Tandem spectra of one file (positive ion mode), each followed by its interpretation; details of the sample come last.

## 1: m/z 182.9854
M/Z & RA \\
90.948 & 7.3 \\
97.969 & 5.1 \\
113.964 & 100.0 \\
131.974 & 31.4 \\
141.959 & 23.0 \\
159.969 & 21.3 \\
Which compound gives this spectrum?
Likely inorganic or metal-containing ion. (p = 0.80). Retention time: 108 s.

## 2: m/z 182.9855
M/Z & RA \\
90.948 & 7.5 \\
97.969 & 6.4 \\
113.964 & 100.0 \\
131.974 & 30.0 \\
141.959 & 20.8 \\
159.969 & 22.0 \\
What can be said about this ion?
Likely inorganic or metal-containing ion. (p = 0.80). Retention time: 118 s.

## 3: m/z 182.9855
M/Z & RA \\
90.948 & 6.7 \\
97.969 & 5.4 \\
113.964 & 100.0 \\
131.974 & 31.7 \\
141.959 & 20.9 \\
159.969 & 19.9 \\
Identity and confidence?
Likely inorganic or metal-containing ion. (p = 0.80). Retention time: 123 s.

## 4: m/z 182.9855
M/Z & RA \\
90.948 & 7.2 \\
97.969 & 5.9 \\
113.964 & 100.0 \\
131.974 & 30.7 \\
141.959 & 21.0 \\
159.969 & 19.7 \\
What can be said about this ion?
Likely inorganic or metal-containing ion. (p = 0.80). Retention time: 128 s.

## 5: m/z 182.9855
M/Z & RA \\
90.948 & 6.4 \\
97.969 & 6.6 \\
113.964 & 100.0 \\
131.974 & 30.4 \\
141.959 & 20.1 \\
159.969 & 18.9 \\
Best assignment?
Likely inorganic or metal-containing ion. (p = 0.80). Retention time: 136 s.

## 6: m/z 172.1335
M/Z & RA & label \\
81.070 & 4.6 & C6H9+ \\
83.086 & 4.6 & C6H11+ \\
89.940 & 4.1 &  \\
95.086 & 6.8 & C7H11+ \\
107.950 & 3.8 &  \\
109.101 & 100.0 & C8H13+ \\
111.081 & 3.5 &  \\
119.086 & 7.6 & C9H11+ \\
130.966 & 9.6 &  \\
137.096 & 5.9 & C9H13O+ \\
148.977 & 19.0 &  \\
155.107 & 14.3 & C9H15O2+ \\
What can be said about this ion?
Likely formula C9H14O2 ([M+NH4]+, ion C9H18NO2+). (p = 0.82). Retention time: 143 s.

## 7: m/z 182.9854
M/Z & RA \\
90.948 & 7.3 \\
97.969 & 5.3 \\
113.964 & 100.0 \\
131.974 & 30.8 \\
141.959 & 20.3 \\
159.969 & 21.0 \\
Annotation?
Likely inorganic or metal-containing ion. (p = 0.80). Retention time: 147 s.

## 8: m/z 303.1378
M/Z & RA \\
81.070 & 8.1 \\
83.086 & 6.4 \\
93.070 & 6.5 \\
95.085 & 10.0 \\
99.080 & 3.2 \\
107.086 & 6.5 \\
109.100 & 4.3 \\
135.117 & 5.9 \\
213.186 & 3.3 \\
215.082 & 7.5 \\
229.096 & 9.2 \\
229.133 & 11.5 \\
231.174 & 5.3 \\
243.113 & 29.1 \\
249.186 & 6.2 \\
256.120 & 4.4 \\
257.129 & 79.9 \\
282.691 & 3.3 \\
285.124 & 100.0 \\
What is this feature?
Fragments with one fitting formula: 135.117 C10H15+, 107.086 C8H11+, 95.085 C7H11+, 93.070 C7H9+, 83.086 C6H11+, 81.070 C6H9+. Retention time: 187 s.

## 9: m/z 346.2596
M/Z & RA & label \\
79.054 & 28.0 & C6H7+ \\
81.070 & 35.7 & C6H9+ \\
83.049 & 9.9 & C5H7O+ \\
91.054 & 34.7 & C7H7+ \\
93.070 & 25.0 & C7H9+ \\
95.049 & 12.3 & C6H7O+ \\
95.086 & 22.6 & C7H11+ \\
97.065 & 10.6 & C6H9O+ \\
99.080 & 17.1 & C6H11O+ \\
105.070 & 25.7 & C8H9+ \\
107.085 & 20.7 & C8H11+ \\
109.065 & 20.2 & C7H9O+ \\
109.101 & 12.1 & C8H13+ \\
111.081 & 11.0 & C7H11O+ \\
119.085 & 32.3 & C9H11+ \\
121.101 & 100.0 & C9H13+ \\
123.080 & 10.4 & C8H11O+ \\
129.070 & 10.2 & C10H9+ \\
131.085 & 26.5 & C10H11+ \\
133.101 & 39.3 & C10H13+ \\
145.102 & 11.6 & C11H13+ \\
147.117 & 44.3 & C11H15+ \\
149.096 & 21.3 & C10H13O+ \\
151.075 & 14.1 & C9H11O2+ \\
151.112 & 13.2 & C10H15O+ \\
157.101 & 24.7 & C12H13+ \\
159.117 & 20.0 & C12H15+ \\
161.096 & 14.2 & C11H13O+ \\
163.112 & 9.8 & C11H15O+ \\
175.112 & 46.0 & C12H15O+ \\
177.128 & 20.8 & C12H17O+ \\
193.122 & 54.3 &  \\
235.169 & 12.2 & C15H23O2+ \\
257.190 & 16.6 & C18H25O+ \\
275.201 & 67.3 & C18H27O2+ \\
293.213 & 27.9 &  \\
Identity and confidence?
Likely formula C18H32O5 ([M+NH4]+, ion C18H36NO5+). (p = 0.97). Retention time: 212 s.

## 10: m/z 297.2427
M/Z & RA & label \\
81.070 & 26.6 & C6H9+ \\
83.086 & 6.0 & C6H11+ \\
84.960 & 4.5 &  \\
85.101 & 15.0 & C6H13+ \\
93.070 & 8.3 & C7H9+ \\
95.086 & 18.3 & C7H11+ \\
97.102 & 4.5 & C7H13+ \\
99.080 & 6.5 & C6H11O+ \\
107.086 & 5.4 & C8H11+ \\
109.101 & 7.3 & C8H13+ \\
113.096 & 23.0 & C7H13O+ \\
121.101 & 10.3 & C9H13+ \\
123.117 & 9.0 & C9H15+ \\
126.091 & 3.9 &  \\
128.104 & 3.4 &  \\
131.085 & 7.9 & C10H11+ \\
133.101 & 13.2 & C10H13+ \\
137.133 & 6.1 & C10H17+ \\
147.117 & 6.9 & C11H15+ \\
149.132 & 7.7 & C11H17+ \\
167.143 & 32.4 & C11H19O+ \\
173.133 & 4.7 &  \\
204.934 & 8.1 &  \\
214.918 & 3.9 &  \\
232.928 & 31.5 &  \\
238.217 & 100.0 &  \\
250.939 & 18.1 &  \\
261.222 & 12.9 & C18H29O+ \\
279.232 & 36.2 & C18H31O2+ \\
Best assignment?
Ion formula C18H33O3+; adduct and structure open. (p = 0.99). Retention time: 226 s.

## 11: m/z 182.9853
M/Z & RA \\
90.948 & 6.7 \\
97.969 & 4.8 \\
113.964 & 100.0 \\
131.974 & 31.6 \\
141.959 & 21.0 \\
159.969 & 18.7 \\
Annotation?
Likely inorganic or metal-containing ion. (p = 0.80). Retention time: 240 s.

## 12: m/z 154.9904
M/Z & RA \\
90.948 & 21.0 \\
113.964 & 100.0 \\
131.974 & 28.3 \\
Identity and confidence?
Likely inorganic or metal-containing ion. (p = 0.80). Retention time: 246 s.

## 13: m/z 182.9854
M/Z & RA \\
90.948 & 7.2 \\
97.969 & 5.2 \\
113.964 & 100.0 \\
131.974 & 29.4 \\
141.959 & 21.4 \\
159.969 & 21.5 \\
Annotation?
Likely inorganic or metal-containing ion. (p = 0.80). Retention time: 246 s.

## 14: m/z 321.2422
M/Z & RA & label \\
79.055 & 7.3 & C6H7+ \\
81.070 & 6.8 & C6H9+ \\
93.070 & 4.0 &  \\
95.086 & 7.4 & C7H11+ \\
107.086 & 12.4 & C8H11+ \\
109.101 & 3.2 &  \\
119.086 & 6.2 & C9H11+ \\
121.101 & 5.2 & C9H13+ \\
123.081 & 4.0 & C8H11O+ \\
133.101 & 5.7 & C10H13+ \\
135.080 & 5.4 & C9H11O+ \\
135.117 & 4.0 &  \\
137.132 & 3.8 &  \\
149.096 & 5.6 & C10H13O+ \\
159.117 & 3.7 &  \\
173.133 & 4.4 & C13H17+ \\
177.127 & 4.2 & C12H17O+ \\
179.143 & 6.0 & C12H19O+ \\
191.142 & 8.6 &  \\
275.237 & 20.2 & C19H31O+ \\
285.220 & 8.3 &  \\
290.081 & 4.9 &  \\
303.232 & 100.0 & C20H31O2+ \\
321.243 & 12.0 & C20H33O3+ (precursor) \\
Annotation?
Tentatively 12,15-Epoxy-13,14-dimethyloctadeca-12,14,16-trienoic acid, CC=Cc1oc(CCCCCCCCCCC(=O)O)c(C)c1C or a related isomer (C20H32O3, [M+H]+). (p = 0.56). Retention time: 255 s.
Chance of each structure for C20H32O3 [M+H]+: 12,15-Epoxy-13,14-dimethyloctadeca-12,14,16-trienoic acid, CC=Cc1oc(CCCCCCCCCCC(=O)O)c(C)c1C: 0.56 | 6-Oxocativic acid, CC1=CC(=O)C2C(C)(C)CCCC2(C)C1CCC(C)CC(=O)O: 0.06 | not listed: 0.38

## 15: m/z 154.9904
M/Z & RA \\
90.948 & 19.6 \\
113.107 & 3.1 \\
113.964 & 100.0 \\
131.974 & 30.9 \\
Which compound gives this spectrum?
Likely inorganic or metal-containing ion. (p = 0.80). Retention time: 256 s.

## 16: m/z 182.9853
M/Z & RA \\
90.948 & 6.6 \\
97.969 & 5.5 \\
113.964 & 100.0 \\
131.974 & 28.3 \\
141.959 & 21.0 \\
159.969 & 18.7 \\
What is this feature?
Likely inorganic or metal-containing ion. (p = 0.80). Retention time: 257 s.

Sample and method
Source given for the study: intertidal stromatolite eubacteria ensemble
Instrument: Q Exactive
Preparation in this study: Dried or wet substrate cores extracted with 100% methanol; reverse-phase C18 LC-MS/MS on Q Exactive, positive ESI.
This injection: method: C18 reverse phase, positive ESI, Q Exactive; core depth: bottom; setting: Middle of pool; time: day 2; extract: methanol (100%); material: stromatolite substrate core
Dataset: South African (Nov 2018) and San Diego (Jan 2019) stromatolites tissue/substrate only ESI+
